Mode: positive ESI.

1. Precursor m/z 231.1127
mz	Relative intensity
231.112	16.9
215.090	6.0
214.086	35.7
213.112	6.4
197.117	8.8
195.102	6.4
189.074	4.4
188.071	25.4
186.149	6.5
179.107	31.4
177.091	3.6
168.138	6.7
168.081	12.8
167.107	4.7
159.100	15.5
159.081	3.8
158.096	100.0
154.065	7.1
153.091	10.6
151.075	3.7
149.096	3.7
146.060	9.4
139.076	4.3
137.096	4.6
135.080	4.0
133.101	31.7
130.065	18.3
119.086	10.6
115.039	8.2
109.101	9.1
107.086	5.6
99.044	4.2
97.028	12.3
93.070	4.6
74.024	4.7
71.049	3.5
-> Likely Tetrahydroharman-3-carboxylic acid, CC1NC(C(=O)O)Cc2c1[nH]c1ccccc21 (C13H14N2O2, [M+H]+). Eluted at 2.4 min.
Ranked candidates for C13H14N2O2 [M+H]+: Tetrahydroharman-3-carboxylic acid, CC1NC(C(=O)O)Cc2c1[nH]c1ccccc21: 76%; CC1c2c([nH]c3ccccc23)CNC1C(=O)O: 6%; something else: 18%
Peak formulas, by exact mass: m/z 74.024 C2H4NO2+; m/z 93.070 C7H9+; m/z 97.028 C5H5O2+; m/z 99.044 C5H7O2+; m/z 107.086 C8H11+; m/z 119.086 C9H11+; m/z 130.065 C9H8N+ indolylmethyl (quinolinium); m/z 133.101 C10H13+; m/z 137.096 C9H13O+; m/z 139.076 C8H11O2+; m/z 146.060 C9H8NO+; m/z 153.091 C9H13O2+; m/z 154.065 C11H8N+; m/z 158.096 C11H12N+; m/z 168.081 C12H10N+; m/z 188.071 C11H10NO2+; m/z 214.086 C13H12NO2+; m/z 231.112 precursor

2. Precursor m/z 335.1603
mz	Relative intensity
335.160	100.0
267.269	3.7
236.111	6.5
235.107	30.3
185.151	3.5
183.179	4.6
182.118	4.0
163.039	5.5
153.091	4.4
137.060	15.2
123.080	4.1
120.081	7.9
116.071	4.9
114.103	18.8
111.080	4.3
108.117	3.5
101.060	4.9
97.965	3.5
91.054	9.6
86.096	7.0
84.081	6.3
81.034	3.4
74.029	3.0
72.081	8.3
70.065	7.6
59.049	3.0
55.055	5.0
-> Ion formula probably C17H23N2O5+. This scan alone may not settle the call. Eluted at 2.4 min.
Peak formulas, by exact mass: m/z 55.055 C4H7+; m/z 59.049 C3H7O+; m/z 70.065 C4H8N+; m/z 72.081 C4H10N+; m/z 81.034 C5H5O+; m/z 84.081 C5H10N+; m/z 86.096 C5H12N+; m/z 91.054 C7H7+; m/z 101.060 C5H9O2+; m/z 111.080 C7H11O+; m/z 116.071 C5H10NO2+; m/z 120.081 C8H10N+; m/z 123.080 C8H11O+; m/z 137.060 C8H9O2+; m/z 153.091 C9H13O2+; m/z 163.039 C9H7O3+; m/z 182.118 C10H16NO2+; m/z 235.107 C12H15N2O3+; m/z 335.160 precursor

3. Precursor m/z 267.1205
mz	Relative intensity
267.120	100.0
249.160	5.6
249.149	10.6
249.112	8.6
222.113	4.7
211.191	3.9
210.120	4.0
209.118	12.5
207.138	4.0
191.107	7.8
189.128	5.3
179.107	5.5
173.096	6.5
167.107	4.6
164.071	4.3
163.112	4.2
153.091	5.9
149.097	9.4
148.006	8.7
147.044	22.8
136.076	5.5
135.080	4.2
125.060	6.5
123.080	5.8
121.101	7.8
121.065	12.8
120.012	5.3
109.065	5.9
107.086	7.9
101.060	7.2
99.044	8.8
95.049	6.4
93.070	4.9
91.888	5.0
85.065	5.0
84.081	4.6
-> Fragments with one fitting formula: 167.107 C10H15O2+, 153.091 C9H13O2+, 136.076 C8H10NO+, 125.060 C7H9O2+, 123.080 C8H11O+, 121.101 C9H13+, 109.065 C7H9O+, 107.086 C8H11+, 101.060 C5H9O2+, 99.044 C5H7O2+, 95.049 C6H7O+, 93.070 C7H9+, 85.065 C5H9O+, 84.081 C5H10N+. Commonly read as 136.076 (tyrosine immonium), 84.081 (lysine or pipecolate immonium), though other structures fit. No confident formula. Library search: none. Eluted at 2.4 min.

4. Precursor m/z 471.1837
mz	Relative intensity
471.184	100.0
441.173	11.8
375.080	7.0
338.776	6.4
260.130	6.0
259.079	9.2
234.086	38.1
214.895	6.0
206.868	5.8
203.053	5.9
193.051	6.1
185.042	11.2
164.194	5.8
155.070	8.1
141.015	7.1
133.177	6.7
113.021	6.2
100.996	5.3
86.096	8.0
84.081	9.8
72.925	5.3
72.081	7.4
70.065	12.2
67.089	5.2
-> Losses from the precursor: CH2O to 441.173. Fragments with one fitting formula: 155.070 C8H11O3+, 86.096 C5H12N+, 84.081 C5H10N+, 72.081 C4H10N+, 70.065 C4H8N+. Commonly read as 86.096 (leucine or isoleucine immonium), 84.081 (lysine or pipecolate immonium), 70.065 (proline immonium), though other structures fit. No confident formula. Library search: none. Eluted at 2.4 min.

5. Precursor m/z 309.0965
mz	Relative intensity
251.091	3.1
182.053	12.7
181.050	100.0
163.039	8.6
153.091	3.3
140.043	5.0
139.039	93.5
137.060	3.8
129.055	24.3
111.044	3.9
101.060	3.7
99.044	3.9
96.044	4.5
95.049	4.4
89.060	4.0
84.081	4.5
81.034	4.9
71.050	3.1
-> Ion formula probably C15H17O7+. Eluted at 2.5 min.
Peak formulas, by exact mass: m/z 81.034 C5H5O+; m/z 95.049 C6H7O+; m/z 129.055 C6H9O3+; m/z 139.039 C7H7O3+; m/z 163.039 C9H7O3+; m/z 181.050 C9H9O4+

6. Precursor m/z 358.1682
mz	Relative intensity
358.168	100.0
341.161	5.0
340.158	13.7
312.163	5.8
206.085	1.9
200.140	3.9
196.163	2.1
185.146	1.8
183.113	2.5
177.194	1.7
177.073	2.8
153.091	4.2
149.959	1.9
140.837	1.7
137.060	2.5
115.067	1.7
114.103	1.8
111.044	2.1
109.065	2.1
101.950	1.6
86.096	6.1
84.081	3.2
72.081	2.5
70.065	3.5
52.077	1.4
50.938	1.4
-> Losses from the precursor: H2O to 340.158, CH2O2 to 312.163. Fragments with one fitting formula: 137.060 C8H9O2+, 114.103 C5H12N3+, 111.044 C6H7O2+, 109.065 C7H9O+, 86.096 C5H12N+, 84.081 C5H10N+, 72.081 C4H10N+, 70.065 C4H8N+. Commonly read as 86.096 (leucine or isoleucine immonium), 84.081 (lysine or pipecolate immonium), 70.065 (proline immonium), though other structures fit. No confident formula. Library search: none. Eluted at 2.5 min.

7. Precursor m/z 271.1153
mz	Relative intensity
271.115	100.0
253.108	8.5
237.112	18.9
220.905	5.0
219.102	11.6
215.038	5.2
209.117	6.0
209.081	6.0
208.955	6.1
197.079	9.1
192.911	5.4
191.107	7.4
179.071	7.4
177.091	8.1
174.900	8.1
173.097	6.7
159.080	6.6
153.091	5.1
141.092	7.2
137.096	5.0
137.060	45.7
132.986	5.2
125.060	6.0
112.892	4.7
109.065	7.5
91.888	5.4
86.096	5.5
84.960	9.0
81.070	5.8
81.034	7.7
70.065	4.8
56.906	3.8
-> Fragments with one fitting formula: 141.092 C8H13O2+, 137.096 C9H13O+, 109.065 C7H9O+, 86.096 C5H12N+, 81.070 C6H9+, 81.034 C5H5O+, 70.065 C4H8N+. No confident formula. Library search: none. Eluted at 2.5 min.

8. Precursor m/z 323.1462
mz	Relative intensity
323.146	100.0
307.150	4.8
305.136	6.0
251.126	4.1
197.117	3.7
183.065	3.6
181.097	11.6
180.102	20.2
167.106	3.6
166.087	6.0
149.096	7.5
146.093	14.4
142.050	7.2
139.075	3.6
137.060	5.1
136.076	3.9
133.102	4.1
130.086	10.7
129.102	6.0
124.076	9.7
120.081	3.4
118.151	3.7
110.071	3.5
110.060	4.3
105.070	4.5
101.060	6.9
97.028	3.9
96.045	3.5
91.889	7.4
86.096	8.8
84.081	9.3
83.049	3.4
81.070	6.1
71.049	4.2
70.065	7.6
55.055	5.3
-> Ion formula probably C13H19N6O4+. This scan alone may not settle the call. Eluted at 2.5 min.
Ranked candidates for C13H18N6O4 [M+H]+: CCN(CC)CCNc1n[n+]([O-])c2cc([N+](=O)[O-])ccc2[n+]1[O-]: 27%; something else: 73%
Peak formulas, by exact mass: m/z 55.055 C4H7+; m/z 70.065 C4H8N+; m/z 71.049 C4H7O+; m/z 81.070 C6H9+; m/z 83.049 C5H7O+; m/z 84.081 C5H10N+; m/z 86.096 C5H12N+; m/z 96.045 C5H6NO+; m/z 97.028 C5H5O2+; m/z 101.060 C5H9O2+; m/z 105.070 C8H9+; m/z 110.060 C6H8NO+; m/z 110.071 C5H8N3+; m/z 120.081 C8H10N+; m/z 124.076 C7H10NO+; m/z 129.102 C6H13N2O+; m/z 130.086 C6H12NO2+; m/z 136.076 C8H10NO+; m/z 137.060 C8H9O2+; m/z 139.075 C8H11O2+; m/z 142.050 C6H8NO3+; m/z 146.093 C5H12N3O2+; m/z 166.087 C9H12NO2+; m/z 180.102 C10H14NO2+; m/z 181.097 C9H13N2O2+; m/z 183.065 C9H11O4+; m/z 251.126 C12H17N3O3+•; m/z 305.136 C13H17N6O3+; m/z 323.146 precursor

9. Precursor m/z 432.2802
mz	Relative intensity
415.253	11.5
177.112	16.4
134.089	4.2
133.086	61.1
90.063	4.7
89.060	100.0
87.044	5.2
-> Likely Nonaethylene glycol, OCCOCCOCCOCCOCCOCCOCCOCCOCCO (C18H38O10, [M+NH4]+). Class: Organooxygen compounds. Eluted at 2.5 min.
Ranked candidates for C18H38O10 [M+NH4]+: Nonaethylene glycol, OCCOCCOCCOCCOCCOCCOCCOCCOCCO: 88%; something else: 12%
Peak formulas, by exact mass: m/z 87.044 C4H7O2+; m/z 89.060 C4H9O2+ from *CCOCCO; m/z 133.086 C6H13O3+ from *CCOCCOCCO; m/z 177.112 C8H17O4+ from *CCOCCOCCOCCO; m/z 415.253 C18H39O10+

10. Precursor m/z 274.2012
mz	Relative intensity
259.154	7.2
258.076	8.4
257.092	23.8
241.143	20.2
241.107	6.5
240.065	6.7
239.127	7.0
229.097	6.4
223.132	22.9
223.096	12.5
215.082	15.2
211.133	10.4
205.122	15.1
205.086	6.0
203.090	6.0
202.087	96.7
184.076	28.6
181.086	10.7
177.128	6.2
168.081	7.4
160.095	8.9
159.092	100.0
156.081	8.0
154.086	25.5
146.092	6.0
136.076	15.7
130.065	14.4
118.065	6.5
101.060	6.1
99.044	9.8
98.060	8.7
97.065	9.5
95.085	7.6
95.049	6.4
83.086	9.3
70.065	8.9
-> Composition C14H28NO4+; not identified further. This scan alone may not settle the call. Some main peaks are unassigned, so the spectrum may be mixed. Eluted at 2.5 min.

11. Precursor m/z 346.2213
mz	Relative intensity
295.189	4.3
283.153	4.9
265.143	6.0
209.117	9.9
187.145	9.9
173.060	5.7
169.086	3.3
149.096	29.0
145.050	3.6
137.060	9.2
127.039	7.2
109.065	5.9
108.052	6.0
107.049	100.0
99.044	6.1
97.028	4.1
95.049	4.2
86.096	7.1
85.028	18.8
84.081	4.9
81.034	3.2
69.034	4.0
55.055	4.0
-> Ion formula probably C17H32NO6+. This scan alone may not settle the call. Eluted at 2.5 min.
Peak formulas, by exact mass: m/z 55.055 C4H7+; m/z 69.034 C4H5O+; m/z 84.081 C5H10N+; m/z 85.028 C4H5O2+; m/z 86.096 C5H12N+; m/z 95.049 C6H7O+; m/z 97.028 C5H5O2+; m/z 99.044 C5H7O2+; m/z 107.049 C7H7O+; m/z 109.065 C7H9O+; m/z 127.039 C6H7O3+; m/z 137.060 C8H9O2+; m/z 149.096 C10H13O+; m/z 173.060 C11H9O2+; m/z 265.143 C15H21O4+; m/z 283.153 C15H23O5+

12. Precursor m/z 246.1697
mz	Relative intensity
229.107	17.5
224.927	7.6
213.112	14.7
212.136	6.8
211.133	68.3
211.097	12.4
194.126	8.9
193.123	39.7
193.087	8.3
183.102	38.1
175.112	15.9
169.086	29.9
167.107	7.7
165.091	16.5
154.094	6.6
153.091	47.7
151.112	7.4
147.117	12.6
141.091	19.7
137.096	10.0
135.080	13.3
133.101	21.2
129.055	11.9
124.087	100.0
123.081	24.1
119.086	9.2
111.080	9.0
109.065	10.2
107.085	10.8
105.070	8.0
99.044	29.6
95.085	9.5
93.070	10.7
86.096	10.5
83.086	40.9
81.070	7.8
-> Likely formula C12H20O4 ([M+NH4]+, ion C12H24NO4+). Eluted at 2.5 min.
Ranked candidates for C12H20O4 [M+NH4]+: CC(=O)CCC(=O)CCCCCCC(=O)O (in silico): 6%; 3-(5,6-dihydroxyheptyl)-4-methyl-2H-furan-5-one, CC1=C(CCCCC(O)C(C)O)COC1=O: 4%; something else: 90%
Peak formulas, by exact mass: m/z 81.070 C6H9+; m/z 83.086 C6H11+; m/z 93.070 C7H9+; m/z 95.085 C7H11+; m/z 99.044 C5H7O2+; m/z 105.070 C8H9+; m/z 107.085 C8H11+; m/z 109.065 C7H9O+; m/z 111.080 C7H11O+; m/z 119.086 C9H11+; m/z 123.081 C8H11O+; m/z 129.055 C6H9O3+; m/z 133.101 C10H13+; m/z 135.080 C9H11O+; m/z 137.096 C9H13O+; m/z 141.091 C8H13O2+; m/z 147.117 C11H15+; m/z 151.112 C10H15O+; m/z 153.091 C9H13O2+; m/z 165.091 C10H13O2+; m/z 167.107 C10H15O2+; m/z 169.086 C9H13O3+; m/z 175.112 C12H15O+; m/z 183.102 C10H15O3+; m/z 193.123 C12H17O2+; m/z 211.133 C12H19O3+

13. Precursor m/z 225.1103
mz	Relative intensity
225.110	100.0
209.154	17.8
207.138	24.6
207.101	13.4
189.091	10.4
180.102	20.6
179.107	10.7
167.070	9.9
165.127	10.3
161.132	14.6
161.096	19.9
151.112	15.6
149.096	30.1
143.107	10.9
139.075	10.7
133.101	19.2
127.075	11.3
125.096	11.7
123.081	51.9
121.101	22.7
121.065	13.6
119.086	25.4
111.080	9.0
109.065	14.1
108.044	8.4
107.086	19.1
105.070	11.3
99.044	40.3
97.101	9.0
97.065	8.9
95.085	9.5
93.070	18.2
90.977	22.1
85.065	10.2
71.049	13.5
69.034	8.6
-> Ion formula probably C10H18NaO4+. The call may need more than this one scan. Eluted at 2.5 min.
Peak formulas, by exact mass: m/z 69.034 C4H5O+; m/z 71.049 C4H7O+; m/z 85.065 C5H9O+; m/z 93.070 C7H9+; m/z 95.085 C7H11+; m/z 97.065 C6H9O+; m/z 97.101 C7H13+; m/z 99.044 C5H7O2+; m/z 105.070 C8H9+; m/z 107.086 C8H11+; m/z 109.065 C7H9O+; m/z 111.080 C7H11O+; m/z 119.086 C9H11+; m/z 121.065 C8H9O+; m/z 121.101 C9H13+; m/z 123.081 C8H11O+; m/z 125.096 C8H13O+; m/z 127.075 C7H11O2+; m/z 133.101 C10H13+; m/z 139.075 C8H11O2+; m/z 143.107 C8H15O2+; m/z 149.096 C10H13O+; m/z 151.112 C10H15O+; m/z 225.110 precursor

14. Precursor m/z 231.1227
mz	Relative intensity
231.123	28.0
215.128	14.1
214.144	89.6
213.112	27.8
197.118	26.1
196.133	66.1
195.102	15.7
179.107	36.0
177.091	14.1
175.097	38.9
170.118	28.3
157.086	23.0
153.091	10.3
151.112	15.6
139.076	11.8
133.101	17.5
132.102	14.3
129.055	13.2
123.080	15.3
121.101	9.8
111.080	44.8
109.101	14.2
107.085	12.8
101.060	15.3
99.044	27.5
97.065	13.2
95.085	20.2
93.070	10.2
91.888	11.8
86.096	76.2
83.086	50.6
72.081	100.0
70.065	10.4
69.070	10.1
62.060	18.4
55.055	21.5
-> Losses from the precursor: H2O to 213.112, 2 H2O to 195.102, 3 H2O to 177.091, C6H10O5 to 69.070. Fragments with one fitting formula: 170.118 C9H16NO2+, 157.086 C8H13O3+, 153.091 C9H13O2+, 151.112 C10H15O+, 139.076 C8H11O2+, 129.055 C6H9O3+, 123.080 C8H11O+, 121.101 C9H13+, 111.080 C7H11O+, 109.101 C8H13+, 107.085 C8H11+, 101.060 C5H9O2+, 99.044 C5H7O2+, 97.065 C6H9O+, 95.085 C7H11+, 93.070 C7H9+, 86.096 C5H12N+, 83.086 C6H11+, 72.081 C4H10N+, 70.065 C4H8N+, 69.070 C5H9+, 62.060 C2H8NO+, 55.055 C4H7+. Commonly read as 86.096 (leucine or isoleucine immonium), though other structures fit. No confident formula. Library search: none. Eluted at 2.5 min.

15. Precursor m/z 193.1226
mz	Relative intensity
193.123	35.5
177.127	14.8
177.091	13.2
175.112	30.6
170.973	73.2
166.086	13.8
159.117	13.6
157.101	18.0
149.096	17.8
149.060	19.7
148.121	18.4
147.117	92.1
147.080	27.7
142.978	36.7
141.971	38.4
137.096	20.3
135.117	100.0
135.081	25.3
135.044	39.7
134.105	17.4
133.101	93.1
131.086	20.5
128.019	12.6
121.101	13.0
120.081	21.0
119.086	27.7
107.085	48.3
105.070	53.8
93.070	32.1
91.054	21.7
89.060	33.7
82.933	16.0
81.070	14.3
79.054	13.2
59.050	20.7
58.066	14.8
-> Losses from the precursor: H2O to 175.112, CH2O2 to 147.117, C2H6O to 147.080, C2H4O2 to 133.101. Fragments with one fitting formula: 159.117 C12H15+, 149.096 C10H13O+, 147.117 C11H15+, 137.096 C9H13O+, 135.117 C10H15+, 135.081 C9H11O+, 133.101 C10H13+, 131.086 C10H11+, 121.101 C9H13+, 120.081 C8H10N+, 119.086 C9H11+, 107.085 C8H11+, 105.070 C8H9+, 93.070 C7H9+, 91.054 C7H7+, 89.060 C4H9O2+, 81.070 C6H9+, 79.054 C6H7+, 59.050 C3H7O+, 58.066 C3H8N+. Commonly read as 120.081 (phenylalanine immonium), 91.054 (benzyl or tropylium), 89.060 (polyethylene glycol unit), though other structures fit. No confident formula. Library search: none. Eluted at 2.6 min.

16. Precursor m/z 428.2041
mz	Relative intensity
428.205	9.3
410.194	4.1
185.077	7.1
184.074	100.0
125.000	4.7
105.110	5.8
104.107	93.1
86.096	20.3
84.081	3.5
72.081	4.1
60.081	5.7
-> Likely the lipid LPC 9:1;O2 (C17H34NO9P, [M+H]+). Eluted at 2.6 min.
Peak formulas, by exact mass: m/z 60.081 C3H10N+; m/z 72.081 C4H10N+; m/z 86.096 C5H12N+; m/z 104.107 C5H14NO+; m/z 125.000 C2H6O4P+; m/z 184.074 C5H15NO4P+; m/z 410.194 C17H33NO8P+; m/z 428.205 precursor
